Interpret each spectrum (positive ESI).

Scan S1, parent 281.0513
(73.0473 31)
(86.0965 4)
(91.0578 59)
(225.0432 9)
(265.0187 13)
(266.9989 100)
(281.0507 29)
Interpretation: Reads as siloxane background ion. Retention time: 159 s.

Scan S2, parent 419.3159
(57.0706 52) <C4H9+>
(70.0658 6)
(71.0861 100) <C5H11+>
(85.1017 61) <C6H13+>
(149.0235 78) <C8H5O3+>
(202.1862 5)
(303.3361 6)
(360.6532 6)
Interpretation: C26H43O4+; most likely C26H42O4 as [M+H]+. No structure assigned. Retention time: 159 s.
Possible structures for C26H42O4 [M+H]+ (probability): Diisononyl phthalate, CC(C)CCCCCCOC(=O)c1ccccc1C(=O)OCCCCCCC(C)C: 0.30 | Bis(3,5,5-trimethylhexyl) phthalate, CC(CCOC(=O)c1ccccc1C(=O)OCCC(C)CC(C)(C)C)CC(C)(C)C: 0.05 | bis(2,4-dimethylheptyl) benzene-1,2-dicarboxylate, CCCC(C)CC(C)COC(=O)c1ccccc1C(=O)OCC(C)CC(C)CCC: 0.03 | something else: 0.62

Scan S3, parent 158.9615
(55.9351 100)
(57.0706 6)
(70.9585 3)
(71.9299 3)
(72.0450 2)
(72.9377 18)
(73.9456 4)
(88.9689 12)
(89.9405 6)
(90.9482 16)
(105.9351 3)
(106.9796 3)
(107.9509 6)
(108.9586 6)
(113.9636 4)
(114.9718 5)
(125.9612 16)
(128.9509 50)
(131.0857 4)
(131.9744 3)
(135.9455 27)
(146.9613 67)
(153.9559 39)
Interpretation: Reads as inorganic or metal-containing ion. Retention time: 160 s.

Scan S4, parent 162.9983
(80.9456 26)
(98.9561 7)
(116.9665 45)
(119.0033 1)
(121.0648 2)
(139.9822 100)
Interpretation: Reads as inorganic or metal-containing ion. Retention time: 160 s.

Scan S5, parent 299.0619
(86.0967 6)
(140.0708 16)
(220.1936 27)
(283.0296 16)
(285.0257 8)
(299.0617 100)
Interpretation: Tentative composition C12H16N2O3PS+. This scan alone may not settle the call. Retention time: 162 s.

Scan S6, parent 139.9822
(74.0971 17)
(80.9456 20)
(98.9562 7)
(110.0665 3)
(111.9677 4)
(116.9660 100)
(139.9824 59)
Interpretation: Reads as inorganic or metal-containing ion. Retention time: 162 s.

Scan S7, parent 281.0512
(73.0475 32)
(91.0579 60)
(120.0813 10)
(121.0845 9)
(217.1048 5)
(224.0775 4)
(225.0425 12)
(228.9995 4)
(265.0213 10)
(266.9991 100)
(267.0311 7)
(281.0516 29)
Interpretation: Reads as siloxane background ion. Retention time: 164 s.

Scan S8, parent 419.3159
(57.0706 56) <C4H9+>
(70.0659 7)
(71.0862 100) <C5H11+>
(85.1017 46) <C6H13+>
(92.9977 6)
(102.0298 5)
(146.1040 5)
(149.0234 92) <C8H5O3+>
(303.3333 8)
Interpretation: C26H43O4+; most likely C26H42O4 as [M+H]+. No structure assigned. Class: Benzene and substituted derivatives. Retention time: 164 s.
Possible structures for C26H42O4 [M+H]+ (probability): Diisononyl phthalate, CC(C)CCCCCCOC(=O)c1ccccc1C(=O)OCCCCCCC(C)C: 0.30 | Bis(3,5,5-trimethylhexyl) phthalate, CC(CCOC(=O)c1ccccc1C(=O)OCCC(C)CC(C)(C)C)CC(C)(C)C: 0.05 | bis(2,4-dimethylheptyl) benzene-1,2-dicarboxylate, CCCC(C)CC(C)COC(=O)c1ccccc1C(=O)OCC(C)CC(C)CCC: 0.03 | something else: 0.62

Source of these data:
Listed for the study as a whole: Botrytis cinerea, Bacillus subtilis
Mass spectrometer: Q Exactive HF
Preparation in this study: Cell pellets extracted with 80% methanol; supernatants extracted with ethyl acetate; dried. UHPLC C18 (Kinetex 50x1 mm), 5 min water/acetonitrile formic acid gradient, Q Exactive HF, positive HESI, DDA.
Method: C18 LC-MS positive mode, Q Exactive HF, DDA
Dataset: Botrytis-Bacillus - Interaction
MassIVE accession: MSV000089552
